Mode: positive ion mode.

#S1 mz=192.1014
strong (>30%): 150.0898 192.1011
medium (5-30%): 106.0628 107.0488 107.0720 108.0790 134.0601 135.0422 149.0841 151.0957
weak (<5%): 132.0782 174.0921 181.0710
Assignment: Tentative composition C11H14NO2+. The call may need more than this one scan. RT 2.5 min.

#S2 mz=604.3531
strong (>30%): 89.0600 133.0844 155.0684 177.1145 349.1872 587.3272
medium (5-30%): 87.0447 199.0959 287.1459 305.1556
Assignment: Tentative composition C26H54NO14+. A better scan would help confirm this. RT 3.3 min.

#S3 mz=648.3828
strong (>30%): 133.0875 177.1119 631.3627
medium (5-30%): 89.0610 199.0976 [C10H15O4+] 243.1220 [C12H19O5+] 305.1584 [C14H25O7+] 632.3634
Assignment: The ion is C28H58NO15+. A better scan would help confirm this. RT 3.4 min.

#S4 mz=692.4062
strong (>30%): 89.0595 [C4H9O2+] 133.0841 155.0693 [C8H11O3+] 177.1136 675.3765 [C30H59O16+ (NH3 lost)] 676.3928
medium (5-30%): 692.4026 [C30H62NO16+ precursor]
Assignment: The ion is C30H62NO16+. RT 3.4 min.

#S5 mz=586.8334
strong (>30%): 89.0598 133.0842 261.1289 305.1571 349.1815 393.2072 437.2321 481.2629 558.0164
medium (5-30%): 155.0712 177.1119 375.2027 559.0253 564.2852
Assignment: By mass alone: 155.0712 C8H11O3+, 89.0598 C4H9O2+. No formula scored well. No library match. RT 3.8 min.

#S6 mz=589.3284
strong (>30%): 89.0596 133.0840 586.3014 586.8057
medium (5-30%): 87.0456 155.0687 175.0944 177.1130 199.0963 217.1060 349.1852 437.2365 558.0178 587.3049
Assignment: By mass alone: 89.0596 C4H9O2+. No formula scored well. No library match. RT 3.8 min.

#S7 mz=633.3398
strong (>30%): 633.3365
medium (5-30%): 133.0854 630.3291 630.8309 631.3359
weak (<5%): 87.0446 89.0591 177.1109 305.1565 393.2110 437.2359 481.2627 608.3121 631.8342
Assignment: By mass alone: 89.0591 C4H9O2+, 87.0446 C4H7O2+. No formula scored well. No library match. RT 3.8 min.

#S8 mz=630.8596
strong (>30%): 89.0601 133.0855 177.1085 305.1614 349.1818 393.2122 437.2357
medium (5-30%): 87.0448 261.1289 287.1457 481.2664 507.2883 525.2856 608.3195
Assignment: By mass alone: 89.0601 C4H9O2+, 87.0448 C4H7O2+. No formula scored well. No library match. RT 3.9 min.

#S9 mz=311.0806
strong (>30%): 108.0441 [C6H6NO+] 156.0111 [C6H6NO2S+ from *S(=O)(=O)c1ccc(N)cc1] 156.0763 [C6H10N3O2+ from *Nc1cc(OC)nc(OC)n1]
medium (5-30%): 92.0495 [C6H6N+ from *c1ccc(N)cc1] 154.0607 [C6H8N3O2+ from *Nc1cc(OC)nc(OC)n1] 155.0686 157.0791 173.0575 218.0221 [C6H8N3O4S+ from *S(=O)(=O)Nc1cc(OC)nc(OC)n1] 245.1028 [C12H13N4O2+ (H2O2S lost)] 311.0805 [C12H15N4O4S+ precursor]
weak (<5%): 110.0596 127.0503 230.0797
Assignment: Likely Sulfadimethoxine, COc1cc(NS(=O)(=O)c2ccc(N)cc2)nc(OC)n1 (C12H14N4O4S, [M+H]+). Likely class: Benzene and substituted derivatives. RT 3.9 min.
Candidates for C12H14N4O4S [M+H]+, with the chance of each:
  Sulfadimethoxine, COc1cc(NS(=O)(=O)c2ccc(N)cc2)nc(OC)n1, p=79%
  sulphamoprine, COc1cc(OC)nc(NS(=O)(=O)c2ccc(N)cc2)n1, p=9%
  Sulfadoxine, COc1ncnc(NS(=O)(=O)c2ccc(N)cc2)c1OC, p=5%
  other, p=7%

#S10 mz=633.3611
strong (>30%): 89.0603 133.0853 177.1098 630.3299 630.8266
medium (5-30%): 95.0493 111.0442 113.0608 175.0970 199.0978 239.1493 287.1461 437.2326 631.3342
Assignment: By mass alone: 111.0442 C6H7O2+, 95.0493 C6H7O+, 89.0603 C4H9O2+. No formula scored well. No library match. RT 3.9 min.

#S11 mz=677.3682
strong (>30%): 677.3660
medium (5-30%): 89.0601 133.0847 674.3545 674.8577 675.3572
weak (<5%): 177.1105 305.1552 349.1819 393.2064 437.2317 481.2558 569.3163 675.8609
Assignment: By mass alone: 89.0601 C4H9O2+. No formula scored well. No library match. RT 3.9 min.

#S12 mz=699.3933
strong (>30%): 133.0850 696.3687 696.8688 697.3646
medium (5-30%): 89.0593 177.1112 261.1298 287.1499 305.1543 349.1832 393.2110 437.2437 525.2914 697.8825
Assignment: By mass alone: 89.0593 C4H9O2+. No formula scored well. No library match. RT 3.9 min.

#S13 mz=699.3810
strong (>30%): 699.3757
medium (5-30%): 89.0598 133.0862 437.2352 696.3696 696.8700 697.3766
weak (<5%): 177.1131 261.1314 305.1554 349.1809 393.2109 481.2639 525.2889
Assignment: By mass alone: 133.0862 C6H13O3+, 89.0598 C4H9O2+. No formula scored well. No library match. RT 4.0 min.

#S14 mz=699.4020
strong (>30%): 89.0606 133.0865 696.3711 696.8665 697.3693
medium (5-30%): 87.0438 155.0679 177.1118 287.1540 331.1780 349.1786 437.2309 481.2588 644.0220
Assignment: By mass alone: 133.0865 C6H13O3+, 89.0606 C4H9O2+, 87.0438 C4H7O2+. No formula scored well. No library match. RT 4.0 min.

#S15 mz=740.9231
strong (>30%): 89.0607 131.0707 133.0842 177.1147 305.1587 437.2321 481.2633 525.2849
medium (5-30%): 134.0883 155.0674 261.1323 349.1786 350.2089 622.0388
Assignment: By mass alone: 131.0707 C6H11O3+, 89.0607 C4H9O2+. No formula scored well. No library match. RT 4.0 min.

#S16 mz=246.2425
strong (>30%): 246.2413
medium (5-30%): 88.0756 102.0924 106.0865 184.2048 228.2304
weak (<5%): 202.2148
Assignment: The ion is C14H32NO2+. A better scan would help confirm this. RT 4.6 min.

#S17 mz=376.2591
strong (>30%): 376.2599 [C21H34N3O3+ precursor]
medium (5-30%): 209.1284 [C11H17N2O2+] 218.1258 275.1751 [C16H23N2O2+] 292.2007 [C16H26N3O2+ (C5H8O lost)] 293.1865 [C16H25N2O3+ (C5H9N lost)] 302.1849 [C17H24N3O2+ (C4H10O lost)] 303.1897
weak (<5%): 125.0704 [C6H9N2O+] 208.1419 219.1132 [C12H15N2O2+] 294.1911 331.2171 358.2493 [C21H32N3O2+ (H2O lost)]
Assignment: [M+H]+ of C21H33N3O3; best candidate, uncertain: CC(C)(C)C(=O)Nc1cc(NC(=O)C(C)(C)C)cc(NC(=O)C(C)(C)C)c1. RT 5.6 min.
Candidates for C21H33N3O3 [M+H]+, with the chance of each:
  CC(C)(C)C(=O)Nc1cc(NC(=O)C(C)(C)C)cc(NC(=O)C(C)(C)C)c1, p=70%
  other, p=30%

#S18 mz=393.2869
strong (>30%): 376.2605 [C21H34N3O3+ (NH3 lost)]
medium (5-30%): 292.2019 [C16H26N3O2+] 293.1812 302.1880 377.2627
weak (<5%): 209.1275 [C11H17N2O2+] 275.1787 358.2434 378.2693
Assignment: [M+NH4]+ of C21H33N3O3; best candidate, uncertain: CC(C)(C)C(=O)Nc1cc(NC(=O)C(C)(C)C)cc(NC(=O)C(C)(C)C)c1. Likely class: Benzene and substituted derivatives. RT 5.6 min.
Candidates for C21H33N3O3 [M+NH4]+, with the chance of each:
  CC(C)(C)C(=O)Nc1cc(NC(=O)C(C)(C)C)cc(NC(=O)C(C)(C)C)c1, p=67%
  N-[3,5-bis(2-methylbutanoylamino)phenyl]-2-methylbutanamide, CCC(C)C(=O)Nc1cc(NC(=O)C(C)CC)cc(NC(=O)C(C)CC)c1, p=5%
  other, p=28%

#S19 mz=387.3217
strong (>30%): 115.0865 [C5H11N2O+] 116.0703 [C5H10NO2+]
medium (5-30%): 70.0660 [C4H8N+] 133.0964 [C5H13N2O2+] 141.0654 [C6H9N2O2+] 158.0820 [C7H12NO3+] 159.0772 [C6H11N2O3+] 333.2875 351.3015 [C21H39N2O2+ (2 H2O lost)] 352.2889 369.3137 370.2967 [C21H40NO4+ (NH3 lost)] 387.3239 [C21H43N2O4+ precursor]
weak (<5%): 121.0996
Assignment: Tentatively 3-hydroxyhexadecanoyl ornithine, CCCCCCCCCCCCCC(O)CC(=O)NC(CCCN)C(=O)O or a related isomer (C21H42N2O4, [M+H]+). Likely class: Carboxylic acids and derivatives. RT 5.8 min.
Candidates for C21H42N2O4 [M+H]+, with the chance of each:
  3-hydroxyhexadecanoyl ornithine, CCCCCCCCCCCCCC(O)CC(=O)NC(CCCN)C(=O)O, p=60%
  other, p=40%

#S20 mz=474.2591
strong (>30%): 311.2589 [C19H35O3+] 431.2173 [C19H37NaO7P+ (C2H5N lost)] 447.1826
medium (5-30%): 120.9663 195.0034 [C3H9NaO6P+] 228.9785 312.2585 413.2053 [C19H35NaO6P+ (C2H7NO lost)] 432.2203 433.2236 448.1864 474.2562 [C21H42NNaO7P+ precursor]
weak (<5%): 308.9443 414.2104
Assignment: A weak lead: LPE 16:1, C21H42NO7P, [M+Na]+. RT 6.1 min.

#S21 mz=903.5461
strong (>30%): 311.2580 [C19H35O3+] 452.2772
medium (5-30%): 216.0626 [C5H15NO6P+] 280.2636 [C18H34NO+] 312.2618 391.2241 434.2656 [C21H41NO6P+] 435.2706 453.2823
weak (<5%): 155.0131 198.0491 313.2642 436.2679 454.2806
Assignment: Tentative composition C42H85N2O14P2+. RT 6.1 min.

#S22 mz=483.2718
strong (>30%): 311.2569 [C19H35O3+]
medium (5-30%): 155.0097 [C3H8O5P+] 173.0211 [C3H10O6P+] 312.2610
weak (<5%): 97.1008 98.9839 [H4O4P+] 109.1018 121.0991 123.1177 135.1159 137.1301 237.2201 247.0565 313.2564
Assignment: A weak lead: LPG 16:1, C22H43O9P, [M+H]+. RT 6.2 min.

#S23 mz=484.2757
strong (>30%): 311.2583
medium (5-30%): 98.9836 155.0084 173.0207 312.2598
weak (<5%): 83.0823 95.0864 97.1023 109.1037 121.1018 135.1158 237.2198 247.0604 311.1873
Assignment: A weak lead: LPG 16:1, C22H43O9P, [M+H]+. What was isolated is the M+1 isotope of that ion. RT 6.3 min.

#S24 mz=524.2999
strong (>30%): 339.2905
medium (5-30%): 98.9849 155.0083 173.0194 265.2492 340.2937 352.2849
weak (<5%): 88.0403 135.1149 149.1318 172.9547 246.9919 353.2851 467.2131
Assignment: No formula scored well. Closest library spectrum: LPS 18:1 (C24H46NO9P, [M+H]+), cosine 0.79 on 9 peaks; too weak to name it. RT 6.6 min.

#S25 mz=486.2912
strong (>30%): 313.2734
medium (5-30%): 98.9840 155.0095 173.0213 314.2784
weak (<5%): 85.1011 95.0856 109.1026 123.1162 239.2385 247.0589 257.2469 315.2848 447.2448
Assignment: A weak lead: LPG 16:0, C22H45O9P, [M+H]+. What was isolated is the M+1 isotope of that ion. RT 6.7 min.

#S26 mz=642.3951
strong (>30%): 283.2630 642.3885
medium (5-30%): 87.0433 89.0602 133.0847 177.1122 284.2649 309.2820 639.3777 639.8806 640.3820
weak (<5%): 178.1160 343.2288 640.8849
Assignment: By mass alone: 89.0602 C4H9O2+, 87.0433 C4H7O2+. No formula scored well. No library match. RT 7.6 min.

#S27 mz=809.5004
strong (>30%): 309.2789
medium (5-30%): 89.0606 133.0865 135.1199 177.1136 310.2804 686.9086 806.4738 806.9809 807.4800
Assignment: By mass alone: 133.0865 C6H13O3+, 89.0606 C4H9O2+. No formula scored well. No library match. RT 7.7 min.

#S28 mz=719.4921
strong (>30%): 719.4920 [C36H72NaO12+ precursor]
medium (5-30%): 311.2923 [C20H39O2+]
weak (<5%): 283.2599 285.2644 577.5142 716.4640
Assignment: Tentatively CCCCCCCCCCCCCCCC(=O)OCCOCCOCCOCCOCCOCCOCCOCCOCCOCCO or a related isomer (C36H72O12, [M+Na]+). This ion alone may not settle the call. RT 8.3 min.

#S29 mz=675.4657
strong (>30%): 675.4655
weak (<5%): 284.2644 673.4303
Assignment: The ion is C34H68NaO11+. This ion alone may not settle the call. RT 8.4 min.

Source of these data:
Organism or sample type: Leptospira
MS platform: maXis
Method: C18 LC-MS/MS positive mode, maXis
Strain: Manilae
Medium: minimal medium
Title: Leptospira-media-test
Repository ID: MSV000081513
